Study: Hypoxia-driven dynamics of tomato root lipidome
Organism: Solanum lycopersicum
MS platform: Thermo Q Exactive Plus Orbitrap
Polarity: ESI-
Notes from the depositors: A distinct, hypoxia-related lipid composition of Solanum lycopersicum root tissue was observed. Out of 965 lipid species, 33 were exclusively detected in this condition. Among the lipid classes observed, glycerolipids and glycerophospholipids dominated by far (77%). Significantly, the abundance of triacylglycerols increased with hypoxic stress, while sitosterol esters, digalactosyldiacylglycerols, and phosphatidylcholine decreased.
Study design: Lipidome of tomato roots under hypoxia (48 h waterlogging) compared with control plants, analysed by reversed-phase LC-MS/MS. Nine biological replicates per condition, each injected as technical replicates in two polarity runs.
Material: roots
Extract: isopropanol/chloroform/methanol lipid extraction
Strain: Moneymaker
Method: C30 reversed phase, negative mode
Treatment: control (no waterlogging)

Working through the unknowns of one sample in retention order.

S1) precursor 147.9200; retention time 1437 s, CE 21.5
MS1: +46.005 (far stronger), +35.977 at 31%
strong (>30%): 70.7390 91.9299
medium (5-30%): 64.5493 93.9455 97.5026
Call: Reads as inorganic or metal-containing ion. This scan alone may not settle the call. Estimated probability 0.78.

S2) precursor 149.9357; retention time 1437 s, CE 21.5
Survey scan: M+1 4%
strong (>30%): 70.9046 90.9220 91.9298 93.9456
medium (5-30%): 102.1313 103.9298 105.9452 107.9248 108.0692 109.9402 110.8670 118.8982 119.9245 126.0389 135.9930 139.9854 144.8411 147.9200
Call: Reads as inorganic or metal-containing ion. Estimated probability 0.80.

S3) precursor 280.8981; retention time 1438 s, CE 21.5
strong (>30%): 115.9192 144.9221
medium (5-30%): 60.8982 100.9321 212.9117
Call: Reads as inorganic or metal-containing ion. Estimated probability 0.80.

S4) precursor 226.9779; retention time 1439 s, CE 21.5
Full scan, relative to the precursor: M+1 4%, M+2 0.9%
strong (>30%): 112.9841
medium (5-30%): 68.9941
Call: Reads as inorganic or metal-containing ion. This scan alone may not settle the call. Estimated probability 0.78.

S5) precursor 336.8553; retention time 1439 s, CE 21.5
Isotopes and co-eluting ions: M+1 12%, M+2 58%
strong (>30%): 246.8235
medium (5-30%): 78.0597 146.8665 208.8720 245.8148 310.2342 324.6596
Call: Reads as inorganic or metal-containing ion. Estimated probability 0.65.

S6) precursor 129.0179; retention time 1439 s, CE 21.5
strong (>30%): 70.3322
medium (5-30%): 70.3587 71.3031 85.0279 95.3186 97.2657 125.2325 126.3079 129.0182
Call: Reads as inorganic or metal-containing ion. This scan alone may not settle the call. Estimated probability 0.78. The spectrum may be mixed.

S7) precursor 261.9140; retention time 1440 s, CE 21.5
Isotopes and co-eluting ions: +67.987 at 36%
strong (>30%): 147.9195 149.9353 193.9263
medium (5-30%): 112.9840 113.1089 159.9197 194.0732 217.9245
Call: Reads as inorganic or metal-containing ion. Estimated probability 0.80.

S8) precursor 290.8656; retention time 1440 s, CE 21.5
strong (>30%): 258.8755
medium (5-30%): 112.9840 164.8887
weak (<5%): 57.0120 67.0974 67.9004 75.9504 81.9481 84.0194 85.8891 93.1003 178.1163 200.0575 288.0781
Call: Reads as inorganic or metal-containing ion. This scan alone may not settle the call. Estimated probability 0.78.

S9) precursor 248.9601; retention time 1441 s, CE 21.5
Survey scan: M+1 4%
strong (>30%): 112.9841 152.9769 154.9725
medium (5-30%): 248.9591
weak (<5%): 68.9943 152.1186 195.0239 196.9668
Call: Reads as inorganic or metal-containing ion. Estimated probability 0.80.

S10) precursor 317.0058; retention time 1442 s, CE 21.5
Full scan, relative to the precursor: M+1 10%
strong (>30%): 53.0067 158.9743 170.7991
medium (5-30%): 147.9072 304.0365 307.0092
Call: Reads as inorganic or metal-containing ion. This scan alone may not settle the call. Estimated probability 0.78.

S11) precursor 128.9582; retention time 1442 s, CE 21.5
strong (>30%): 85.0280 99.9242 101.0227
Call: Reads as inorganic or metal-containing ion. This scan alone may not settle the call. Estimated probability 0.78. The spectrum may be mixed.

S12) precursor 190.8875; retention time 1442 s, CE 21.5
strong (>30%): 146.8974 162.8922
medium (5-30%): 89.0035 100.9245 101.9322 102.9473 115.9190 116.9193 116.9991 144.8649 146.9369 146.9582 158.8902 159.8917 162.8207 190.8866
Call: Reads as inorganic or metal-containing ion. Estimated probability 0.80. The spectrum may be mixed.

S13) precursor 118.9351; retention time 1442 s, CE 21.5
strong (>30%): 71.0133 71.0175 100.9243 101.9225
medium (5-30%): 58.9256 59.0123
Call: Reads as inorganic or metal-containing ion. This scan alone may not settle the call. Estimated probability 0.78. The spectrum may be mixed.

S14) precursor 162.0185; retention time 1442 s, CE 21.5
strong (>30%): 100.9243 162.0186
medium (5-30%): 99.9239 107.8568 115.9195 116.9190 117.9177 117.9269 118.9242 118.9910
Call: Reads as inorganic or metal-containing ion. Estimated probability 0.80. The spectrum may be mixed.

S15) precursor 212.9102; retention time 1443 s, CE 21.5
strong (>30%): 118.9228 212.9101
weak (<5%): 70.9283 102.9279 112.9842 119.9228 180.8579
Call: Reads as inorganic or metal-containing ion. Estimated probability 0.80.

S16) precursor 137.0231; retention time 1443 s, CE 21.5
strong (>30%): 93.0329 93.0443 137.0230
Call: Reads as inorganic or metal-containing ion. This scan alone may not settle the call. Estimated probability 0.78. The spectrum may be mixed.

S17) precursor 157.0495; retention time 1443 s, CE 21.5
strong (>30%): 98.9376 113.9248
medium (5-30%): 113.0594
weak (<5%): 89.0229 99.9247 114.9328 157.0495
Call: Reads as inorganic or metal-containing ion. Estimated probability 0.80. The spectrum may be mixed.

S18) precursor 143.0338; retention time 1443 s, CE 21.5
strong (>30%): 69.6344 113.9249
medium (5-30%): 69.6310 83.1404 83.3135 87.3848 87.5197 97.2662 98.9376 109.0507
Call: Reads as inorganic or metal-containing ion. This scan alone may not settle the call. Estimated probability 0.78. The spectrum may be mixed.

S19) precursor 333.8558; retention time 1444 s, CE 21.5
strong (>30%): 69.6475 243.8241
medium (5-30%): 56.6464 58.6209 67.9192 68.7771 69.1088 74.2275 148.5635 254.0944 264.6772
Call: Reads as inorganic or metal-containing ion. This scan alone may not settle the call. Estimated probability 0.78.

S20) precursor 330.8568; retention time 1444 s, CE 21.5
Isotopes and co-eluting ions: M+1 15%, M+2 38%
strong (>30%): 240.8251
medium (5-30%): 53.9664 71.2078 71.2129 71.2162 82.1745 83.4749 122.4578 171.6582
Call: Reads as inorganic or metal-containing ion. This scan alone may not settle the call. Estimated probability 0.78.

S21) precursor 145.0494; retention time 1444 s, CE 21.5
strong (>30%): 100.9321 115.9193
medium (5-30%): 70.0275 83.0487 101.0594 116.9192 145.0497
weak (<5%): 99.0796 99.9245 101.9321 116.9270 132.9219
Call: Reads as inorganic or metal-containing ion. Estimated probability 0.80. The spectrum may be mixed.

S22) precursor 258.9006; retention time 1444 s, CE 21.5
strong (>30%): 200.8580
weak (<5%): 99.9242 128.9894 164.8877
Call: Reads as inorganic or metal-containing ion. This scan alone may not settle the call. Estimated probability 0.78.
